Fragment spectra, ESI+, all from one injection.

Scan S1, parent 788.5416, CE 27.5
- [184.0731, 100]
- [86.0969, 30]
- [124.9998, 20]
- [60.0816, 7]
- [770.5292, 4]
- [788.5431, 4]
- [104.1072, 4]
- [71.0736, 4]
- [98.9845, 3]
Probably PS 36:2, C42H78NO10P, as [M+H]+. Estimated probability 0.84.
Fragment ions: 60.0816: C3H10N+; 86.0969: C5H12N+; 124.9998: C2H6O4P+; 184.0731: C5H15NO4P+; 788.5431: precursor

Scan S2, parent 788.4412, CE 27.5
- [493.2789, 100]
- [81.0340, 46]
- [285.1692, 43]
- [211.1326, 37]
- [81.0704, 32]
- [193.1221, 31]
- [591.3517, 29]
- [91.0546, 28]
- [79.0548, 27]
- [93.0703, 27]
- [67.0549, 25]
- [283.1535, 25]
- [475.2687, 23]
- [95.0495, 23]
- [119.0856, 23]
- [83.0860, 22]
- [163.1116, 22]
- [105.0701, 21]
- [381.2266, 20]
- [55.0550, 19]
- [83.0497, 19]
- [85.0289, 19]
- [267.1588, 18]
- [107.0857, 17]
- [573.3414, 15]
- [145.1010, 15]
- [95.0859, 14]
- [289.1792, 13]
Ion C39H66NO15+, likely [M+NH4]+ of C39H62O15; structure open. Estimated probability 0.78.
Fragment ions: 55.0550: C4H7+; 67.0549: C5H7+; 79.0548: C6H7+; 81.0340: C5H5O+; 81.0704: C6H9+; 83.0497: C5H7O+; 83.0860: C6H11+; 85.0289: C4H5O2+; 91.0546: C7H7+; 93.0703: C7H9+; 95.0495: C6H7O+; 95.0859: C7H11+; 105.0701: C8H9+; 107.0857: C8H11+; 119.0856: C9H11+; 145.1010: C11H13+; 163.1116: C11H15O+; 193.1221: C12H17O2+; 211.1326: C12H19O3+; 267.1588: C15H23O4+; 283.1535: C15H23O5+; 285.1692: C15H25O5+; 289.1792: C18H25O3+; 381.2266: C21H33O6+; 475.2687: C27H39O7+; 493.2789: C27H41O8+; 591.3517: C33H51O9+

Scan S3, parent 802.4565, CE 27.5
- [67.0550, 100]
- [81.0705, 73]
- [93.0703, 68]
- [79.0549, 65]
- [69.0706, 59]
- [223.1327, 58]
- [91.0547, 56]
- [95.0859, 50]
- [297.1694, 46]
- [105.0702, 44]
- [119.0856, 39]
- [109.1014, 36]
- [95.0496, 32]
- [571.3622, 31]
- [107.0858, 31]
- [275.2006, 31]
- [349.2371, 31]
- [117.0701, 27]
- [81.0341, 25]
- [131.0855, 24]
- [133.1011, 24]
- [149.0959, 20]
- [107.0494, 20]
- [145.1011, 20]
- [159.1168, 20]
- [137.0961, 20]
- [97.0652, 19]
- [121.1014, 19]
By mass alone: 159.1168 C12H15+, 149.0959 C10H13O+, 145.1011 C11H13+, 137.0961 C9H13O+, 133.1011 C10H13+, 131.0855 C10H11+, 121.1014 C9H13+, 119.0856 C9H11+, 117.0701 C9H9+, 109.1014 C8H13+, 107.0858 C8H11+, 107.0494 C7H7O+, 105.0702 C8H9+, 97.0652 C6H9O+, 95.0859 C7H11+, 95.0496 C6H7O+, 93.0703 C7H9+, 91.0547 C7H7+, 81.0705 C6H9+, 81.0341 C5H5O+, 79.0549 C6H7+. Often a marker: 91.0547 (benzyl or tropylium); isomers are possible.

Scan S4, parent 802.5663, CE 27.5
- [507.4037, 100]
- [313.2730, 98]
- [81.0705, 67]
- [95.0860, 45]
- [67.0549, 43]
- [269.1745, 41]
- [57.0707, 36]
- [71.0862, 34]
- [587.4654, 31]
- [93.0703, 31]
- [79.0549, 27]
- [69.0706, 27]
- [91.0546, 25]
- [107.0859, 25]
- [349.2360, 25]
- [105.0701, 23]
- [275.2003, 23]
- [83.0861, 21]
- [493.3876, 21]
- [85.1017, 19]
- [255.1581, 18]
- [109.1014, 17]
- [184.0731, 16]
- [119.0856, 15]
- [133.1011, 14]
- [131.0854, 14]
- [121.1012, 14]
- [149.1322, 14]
By mass alone: 149.1322 C11H17+, 133.1011 C10H13+, 131.0854 C10H11+, 121.1012 C9H13+, 119.0856 C9H11+, 109.1014 C8H13+, 107.0859 C8H11+, 105.0701 C8H9+, 95.0860 C7H11+, 93.0703 C7H9+, 91.0546 C7H7+, 85.1017 C6H13+, 83.0861 C6H11+, 81.0705 C6H9+, 79.0549 C6H7+. Often a marker: 91.0546 (benzyl or tropylium); isomers are possible.

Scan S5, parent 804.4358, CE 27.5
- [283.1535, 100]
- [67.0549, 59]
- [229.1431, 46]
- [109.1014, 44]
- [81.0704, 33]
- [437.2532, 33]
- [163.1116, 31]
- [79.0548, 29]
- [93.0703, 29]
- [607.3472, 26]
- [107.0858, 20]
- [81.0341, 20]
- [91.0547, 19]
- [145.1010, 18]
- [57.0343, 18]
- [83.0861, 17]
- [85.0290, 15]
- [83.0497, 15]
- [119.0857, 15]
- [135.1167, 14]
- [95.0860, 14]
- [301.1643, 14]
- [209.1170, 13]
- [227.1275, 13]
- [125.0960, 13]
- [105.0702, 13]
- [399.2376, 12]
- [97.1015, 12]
Best ion formula, uncertain: C39H66NO16+. Estimated probability 0.59.
Fragment ions: 57.0343: C3H5O+; 67.0549: C5H7+; 79.0548: C6H7+; 81.0341: C5H5O+; 81.0704: C6H9+; 83.0497: C5H7O+; 83.0861: C6H11+; 85.0290: C4H5O2+; 91.0547: C7H7+; 93.0703: C7H9+; 95.0860: C7H11+; 97.1015: C7H13+; 105.0702: C8H9+; 107.0858: C8H11+; 109.1014: C8H13+; 119.0857: C9H11+; 125.0960: C8H13O+; 135.1167: C10H15+; 145.1010: C11H13+; 163.1116: C11H15O+; 209.1170: C12H17O3+; 227.1275: C12H19O4+; 229.1431: C12H21O4+; 283.1535: C15H23O5+; 301.1643: C15H25O6+; 399.2376: C21H35O7+; 437.2532: C24H37O7+; 607.3472: C33H51O10+

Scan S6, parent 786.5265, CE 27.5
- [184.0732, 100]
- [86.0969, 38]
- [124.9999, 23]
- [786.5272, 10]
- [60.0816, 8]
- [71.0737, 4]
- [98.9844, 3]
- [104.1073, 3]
Probably PC 34:4;O2, C42H76NO10P, as [M+H]+. Estimated probability 0.80.
Fragment ions: 60.0816: C3H10N+; 86.0969: C5H12N+; 124.9999: C2H6O4P+; 184.0732: C5H15NO4P+; 786.5272: precursor

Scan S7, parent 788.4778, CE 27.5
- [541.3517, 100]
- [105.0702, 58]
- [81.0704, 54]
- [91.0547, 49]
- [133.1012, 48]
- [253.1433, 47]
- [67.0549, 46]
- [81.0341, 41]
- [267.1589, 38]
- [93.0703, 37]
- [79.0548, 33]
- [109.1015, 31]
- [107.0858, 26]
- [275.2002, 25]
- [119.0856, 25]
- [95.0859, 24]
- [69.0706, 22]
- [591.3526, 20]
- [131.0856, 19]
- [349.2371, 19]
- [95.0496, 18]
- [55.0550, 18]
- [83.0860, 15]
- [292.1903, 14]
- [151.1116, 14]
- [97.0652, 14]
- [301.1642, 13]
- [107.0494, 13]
By mass alone: 151.1116 C10H15O+, 133.1012 C10H13+, 131.0856 C10H11+, 119.0856 C9H11+, 109.1015 C8H13+, 107.0858 C8H11+, 107.0494 C7H7O+, 105.0702 C8H9+, 97.0652 C6H9O+, 95.0859 C7H11+, 95.0496 C6H7O+, 93.0703 C7H9+, 91.0547 C7H7+, 83.0860 C6H11+, 81.0704 C6H9+, 81.0341 C5H5O+, 79.0548 C6H7+. Often a marker: 91.0547 (benzyl or tropylium); isomers are possible.

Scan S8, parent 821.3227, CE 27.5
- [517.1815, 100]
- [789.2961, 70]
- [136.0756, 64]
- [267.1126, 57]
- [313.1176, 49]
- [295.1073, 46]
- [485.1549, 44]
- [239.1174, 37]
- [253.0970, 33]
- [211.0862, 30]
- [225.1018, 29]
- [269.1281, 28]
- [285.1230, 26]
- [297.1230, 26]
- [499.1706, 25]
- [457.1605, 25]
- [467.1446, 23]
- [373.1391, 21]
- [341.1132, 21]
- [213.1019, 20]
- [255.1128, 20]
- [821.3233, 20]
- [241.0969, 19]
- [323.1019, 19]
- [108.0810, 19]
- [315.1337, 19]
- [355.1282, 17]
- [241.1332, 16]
By mass alone: 136.0756 C8H10NO+, 108.0810 C7H10N+. Often a marker: 136.0756 (tyrosine immonium); isomers are possible.

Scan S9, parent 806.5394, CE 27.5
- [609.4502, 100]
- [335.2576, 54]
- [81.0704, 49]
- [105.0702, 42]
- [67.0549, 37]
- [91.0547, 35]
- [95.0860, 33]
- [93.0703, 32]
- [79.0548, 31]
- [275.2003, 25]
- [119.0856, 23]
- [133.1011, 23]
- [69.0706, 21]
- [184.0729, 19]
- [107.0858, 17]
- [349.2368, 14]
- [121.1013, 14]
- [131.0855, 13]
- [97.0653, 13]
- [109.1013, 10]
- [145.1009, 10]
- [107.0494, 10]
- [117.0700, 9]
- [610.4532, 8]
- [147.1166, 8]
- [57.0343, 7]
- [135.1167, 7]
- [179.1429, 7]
By mass alone: 147.1166 C11H15+, 145.1009 C11H13+, 135.1167 C10H15+, 133.1011 C10H13+, 131.0855 C10H11+, 121.1013 C9H13+, 119.0856 C9H11+, 117.0700 C9H9+, 109.1013 C8H13+, 107.0858 C8H11+, 107.0494 C7H7O+, 105.0702 C8H9+, 97.0653 C6H9O+, 95.0860 C7H11+, 93.0703 C7H9+, 91.0547 C7H7+, 81.0704 C6H9+, 79.0548 C6H7+. Often a marker: 91.0547 (benzyl or tropylium); isomers are possible.

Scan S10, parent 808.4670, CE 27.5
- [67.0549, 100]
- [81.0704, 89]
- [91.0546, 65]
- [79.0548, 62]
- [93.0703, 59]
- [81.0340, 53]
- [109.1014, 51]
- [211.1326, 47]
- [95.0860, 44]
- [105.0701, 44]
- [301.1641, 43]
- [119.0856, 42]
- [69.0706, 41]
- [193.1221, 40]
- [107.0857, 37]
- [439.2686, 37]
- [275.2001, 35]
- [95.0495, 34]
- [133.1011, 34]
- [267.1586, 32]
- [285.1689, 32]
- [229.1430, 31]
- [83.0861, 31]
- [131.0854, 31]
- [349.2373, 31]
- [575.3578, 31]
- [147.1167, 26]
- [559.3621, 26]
Best ion formula, uncertain: C39H70NO16+. Estimated probability 0.56.
Fragment ions: 67.0549: C5H7+; 69.0706: C5H9+; 79.0548: C6H7+; 81.0340: C5H5O+; 81.0704: C6H9+; 83.0861: C6H11+; 91.0546: C7H7+; 93.0703: C7H9+; 95.0495: C6H7O+; 95.0860: C7H11+; 105.0701: C8H9+; 107.0857: C8H11+; 109.1014: C8H13+; 119.0856: C9H11+; 131.0854: C10H11+; 133.1011: C10H13+; 147.1167: C11H15+; 193.1221: C12H17O2+; 211.1326: C12H19O3+; 229.1430: C12H21O4+; 267.1586: C15H23O4+; 275.2001: C18H27O2+; 285.1689: C15H25O5+; 301.1641: C15H25O6+; 349.2373: C21H33O4+; 439.2686: C24H39O7+

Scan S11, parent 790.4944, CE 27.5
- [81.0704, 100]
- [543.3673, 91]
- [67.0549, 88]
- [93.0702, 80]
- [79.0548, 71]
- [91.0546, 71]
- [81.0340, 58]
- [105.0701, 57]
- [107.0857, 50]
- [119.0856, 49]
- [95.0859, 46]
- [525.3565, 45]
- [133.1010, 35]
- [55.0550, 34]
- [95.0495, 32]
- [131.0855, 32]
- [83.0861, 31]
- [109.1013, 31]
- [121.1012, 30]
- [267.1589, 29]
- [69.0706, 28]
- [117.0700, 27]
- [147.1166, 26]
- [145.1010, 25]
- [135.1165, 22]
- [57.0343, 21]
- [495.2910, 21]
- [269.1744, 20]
By mass alone: 147.1166 C11H15+, 145.1010 C11H13+, 135.1165 C10H15+, 133.1010 C10H13+, 131.0855 C10H11+, 121.1012 C9H13+, 119.0856 C9H11+, 117.0700 C9H9+, 109.1013 C8H13+, 107.0857 C8H11+, 105.0701 C8H9+, 95.0859 C7H11+, 95.0495 C6H7O+, 93.0702 C7H9+, 91.0546 C7H7+, 83.0861 C6H11+, 81.0704 C6H9+, 81.0340 C5H5O+, 79.0548 C6H7+. Often a marker: 91.0546 (benzyl or tropylium); isomers are possible.

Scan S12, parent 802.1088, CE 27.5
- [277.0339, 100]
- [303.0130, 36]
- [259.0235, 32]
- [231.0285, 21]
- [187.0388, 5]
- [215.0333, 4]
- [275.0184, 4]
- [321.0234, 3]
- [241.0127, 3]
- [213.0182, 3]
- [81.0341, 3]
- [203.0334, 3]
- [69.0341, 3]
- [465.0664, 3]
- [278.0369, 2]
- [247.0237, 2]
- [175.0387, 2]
[M+NH4]+ of C34H24O22; a weak lead is Pedunculagin, O=C1OCC2OC(O)C3OC(=O)c4cc(O)c(O)c(O)c4-c4c(cc(O)c(O)c4O)C(=O)OC3C2OC(=O)c2cc(O)c(O)c(O)c2-c2c1cc(O)c(O)c2O or something close to it. Likely class: Tannins. Estimated probability 0.53.
Fragment ions: 187.0388: C11H7O3+; 215.0333: C12H7O4+; 231.0285: C12H7O5+; 259.0235: C13H7O6+; 277.0339: C13H9O7+
Ranked candidates for C34H24O22 [M+NH4]+: Pedunculagin, O=C1OCC2OC(O)C3OC(=O)c4cc(O)c(O)c(O)c4-c4c(cc(O)c(O)c4O)C(=O)OC3C2OC(=O)c2cc(O)c(O)c(O)c2-c2c1cc(O)c(O)c2O 18%; something else 82%

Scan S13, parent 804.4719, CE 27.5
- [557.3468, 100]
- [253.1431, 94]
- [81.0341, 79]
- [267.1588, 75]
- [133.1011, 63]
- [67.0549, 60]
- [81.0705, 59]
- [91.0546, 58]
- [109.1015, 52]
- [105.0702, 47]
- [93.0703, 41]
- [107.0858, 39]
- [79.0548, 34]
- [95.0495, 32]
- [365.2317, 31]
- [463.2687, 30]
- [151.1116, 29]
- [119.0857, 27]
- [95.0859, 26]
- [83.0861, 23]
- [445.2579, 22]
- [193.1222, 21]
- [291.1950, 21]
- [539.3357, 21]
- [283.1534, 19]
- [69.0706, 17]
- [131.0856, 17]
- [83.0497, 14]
Ion C40H70NO15+, likely [M+NH4]+ of C40H66O15; structure open. Estimated probability 0.81.
Fragment ions: 67.0549: C5H7+; 69.0706: C5H9+; 79.0548: C6H7+; 81.0341: C5H5O+; 81.0705: C6H9+; 83.0497: C5H7O+; 83.0861: C6H11+; 91.0546: C7H7+; 93.0703: C7H9+; 95.0495: C6H7O+; 95.0859: C7H11+; 105.0702: C8H9+; 107.0858: C8H11+; 109.1015: C8H13+; 119.0857: C9H11+; 131.0856: C10H11+; 133.1011: C10H13+; 151.1116: C10H15O+; 193.1222: C12H17O2+; 253.1431: C14H21O4+; 267.1588: C15H23O4+; 283.1534: C15H23O5+; 291.1950: C18H27O3+; 365.2317: C21H33O5+; 463.2687: C26H39O7+

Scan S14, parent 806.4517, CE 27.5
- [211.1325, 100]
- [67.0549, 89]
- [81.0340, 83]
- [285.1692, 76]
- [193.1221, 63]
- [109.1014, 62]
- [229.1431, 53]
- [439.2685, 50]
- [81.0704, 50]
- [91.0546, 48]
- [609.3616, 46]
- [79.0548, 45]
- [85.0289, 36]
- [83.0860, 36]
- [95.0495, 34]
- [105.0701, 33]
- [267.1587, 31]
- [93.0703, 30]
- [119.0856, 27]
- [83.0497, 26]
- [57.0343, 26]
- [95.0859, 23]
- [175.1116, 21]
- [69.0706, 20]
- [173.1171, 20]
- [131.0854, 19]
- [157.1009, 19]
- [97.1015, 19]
Best ion formula, uncertain: C39H68NO16+. Estimated probability 0.77.
Fragment ions: 57.0343: C3H5O+; 67.0549: C5H7+; 69.0706: C5H9+; 79.0548: C6H7+; 81.0340: C5H5O+; 81.0704: C6H9+; 83.0497: C5H7O+; 83.0860: C6H11+; 85.0289: C4H5O2+; 91.0546: C7H7+; 93.0703: C7H9+; 95.0495: C6H7O+; 95.0859: C7H11+; 97.1015: C7H13+; 105.0701: C8H9+; 109.1014: C8H13+; 119.0856: C9H11+; 131.0854: C10H11+; 157.1009: C12H13+; 173.1171: C9H17O3+; 175.1116: C12H15O+; 193.1221: C12H17O2+; 211.1325: C12H19O3+; 229.1431: C12H21O4+; 267.1587: C15H23O4+; 285.1692: C15H25O5+; 439.2685: C24H39O7+

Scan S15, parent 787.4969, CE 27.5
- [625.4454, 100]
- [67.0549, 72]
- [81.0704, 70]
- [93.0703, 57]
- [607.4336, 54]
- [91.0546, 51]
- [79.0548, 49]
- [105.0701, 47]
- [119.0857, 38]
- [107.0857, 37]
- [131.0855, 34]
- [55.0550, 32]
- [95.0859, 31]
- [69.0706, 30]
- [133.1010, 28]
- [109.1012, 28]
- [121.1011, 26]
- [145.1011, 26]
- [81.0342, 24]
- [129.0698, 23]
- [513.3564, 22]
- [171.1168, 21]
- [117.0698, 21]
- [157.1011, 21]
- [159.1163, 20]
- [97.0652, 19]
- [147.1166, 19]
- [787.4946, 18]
Precursor loses C6H10O5 to 625.4454, C6H12O6 to 607.4336. By mass alone: 171.1168 C13H15+, 157.1011 C12H13+, 147.1166 C11H15+, 145.1011 C11H13+, 133.1010 C10H13+, 131.0855 C10H11+, 129.0698 C10H9+, 121.1011 C9H13+, 119.0857 C9H11+, 117.0698 C9H9+, 109.1012 C8H13+, 107.0857 C8H11+, 105.0701 C8H9+, 97.0652 C6H9O+, 95.0859 C7H11+, 93.0703 C7H9+, 91.0546 C7H7+, 81.0704 C6H9+, 79.0548 C6H7+. Often a marker: 91.0546 (benzyl or tropylium); isomers are possible.

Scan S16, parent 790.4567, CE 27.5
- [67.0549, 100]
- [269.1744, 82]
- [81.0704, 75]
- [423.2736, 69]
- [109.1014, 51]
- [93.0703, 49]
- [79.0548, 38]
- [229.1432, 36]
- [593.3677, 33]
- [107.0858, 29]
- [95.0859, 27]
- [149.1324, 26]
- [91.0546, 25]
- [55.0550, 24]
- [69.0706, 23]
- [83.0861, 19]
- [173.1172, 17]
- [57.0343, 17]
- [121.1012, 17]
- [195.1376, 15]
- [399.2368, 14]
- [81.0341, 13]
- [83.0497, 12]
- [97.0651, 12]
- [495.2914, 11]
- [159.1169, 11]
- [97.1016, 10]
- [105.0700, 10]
Ion C39H68NO15+, likely [M+NH4]+ of C39H64O15; structure open. Estimated probability 0.77.
Fragment ions: 55.0550: C4H7+; 57.0343: C3H5O+; 67.0549: C5H7+; 69.0706: C5H9+; 79.0548: C6H7+; 81.0341: C5H5O+; 81.0704: C6H9+; 83.0497: C5H7O+; 83.0861: C6H11+; 91.0546: C7H7+; 93.0703: C7H9+; 95.0859: C7H11+; 97.0651: C6H9O+; 97.1016: C7H13+; 105.0700: C8H9+; 107.0858: C8H11+; 109.1014: C8H13+; 121.1012: C9H13+; 149.1324: C11H17+; 159.1169: C12H15+; 173.1172: C9H17O3+; 195.1376: C12H19O2+; 229.1432: C12H21O4+; 269.1744: C15H25O4+; 399.2368: C21H35O7+; 423.2736: C24H39O6+; 593.3677: C33H53O9+

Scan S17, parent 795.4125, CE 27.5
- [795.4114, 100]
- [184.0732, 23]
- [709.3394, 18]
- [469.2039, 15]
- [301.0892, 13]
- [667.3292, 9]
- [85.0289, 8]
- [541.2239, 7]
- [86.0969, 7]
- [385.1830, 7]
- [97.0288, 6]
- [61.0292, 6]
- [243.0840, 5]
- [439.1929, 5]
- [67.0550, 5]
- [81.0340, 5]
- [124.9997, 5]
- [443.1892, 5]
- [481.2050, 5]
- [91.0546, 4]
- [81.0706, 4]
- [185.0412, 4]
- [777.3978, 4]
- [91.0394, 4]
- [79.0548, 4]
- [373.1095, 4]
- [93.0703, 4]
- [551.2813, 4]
By mass alone: 97.0288 C5H5O2+, 93.0703 C7H9+, 91.0546 C7H7+, 91.0394 C3H7O3+, 86.0969 C5H12N+, 85.0289 C4H5O2+, 81.0340 C5H5O+, 79.0548 C6H7+. Often a marker: 91.0546 (benzyl or tropylium); isomers are possible.

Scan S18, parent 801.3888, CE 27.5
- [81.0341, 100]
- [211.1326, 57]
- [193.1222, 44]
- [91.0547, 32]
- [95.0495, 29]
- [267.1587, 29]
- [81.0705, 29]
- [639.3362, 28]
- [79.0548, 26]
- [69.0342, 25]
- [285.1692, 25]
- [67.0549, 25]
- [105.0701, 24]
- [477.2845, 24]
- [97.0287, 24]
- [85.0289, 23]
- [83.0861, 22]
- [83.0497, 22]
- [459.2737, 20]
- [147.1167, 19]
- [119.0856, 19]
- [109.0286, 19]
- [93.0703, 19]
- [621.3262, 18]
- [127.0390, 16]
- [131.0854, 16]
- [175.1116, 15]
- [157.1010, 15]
Best ion formula, uncertain: C39H61O17+. Estimated probability 0.81.
Fragment ions: 67.0549: C5H7+; 69.0342: C4H5O+; 79.0548: C6H7+; 81.0341: C5H5O+; 81.0705: C6H9+; 83.0497: C5H7O+; 83.0861: C6H11+; 85.0289: C4H5O2+; 91.0547: C7H7+; 93.0703: C7H9+; 95.0495: C6H7O+; 97.0287: C5H5O2+; 105.0701: C8H9+; 109.0286: C6H5O2+; 119.0856: C9H11+; 127.0390: C6H7O3+; 131.0854: C10H11+; 147.1167: C11H15+; 157.1010: C12H13+; 175.1116: C12H15O+; 193.1222: C12H17O2+; 211.1326: C12H19O3+; 267.1587: C15H23O4+; 285.1692: C15H25O5+; 459.2737: C27H39O6+; 477.2845: C27H41O7+; 621.3262: C33H49O11+; 639.3362: C33H51O12+

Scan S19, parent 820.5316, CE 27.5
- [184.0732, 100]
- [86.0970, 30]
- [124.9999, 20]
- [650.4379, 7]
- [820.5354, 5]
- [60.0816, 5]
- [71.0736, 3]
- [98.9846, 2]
Best ion formula, uncertain: C42H79NO12P+. Estimated probability 0.50.
Fragment ions: 60.0816: C3H10N+; 86.0970: C5H12N+; 124.9999: C2H6O4P+; 184.0732: C5H15NO4P+; 650.4379: C33H65NO9P+; 820.5354: precursor

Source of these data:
Source given for the study: Quercus aliena var. acutiserrata
Acquired on: Q Exactive
Project: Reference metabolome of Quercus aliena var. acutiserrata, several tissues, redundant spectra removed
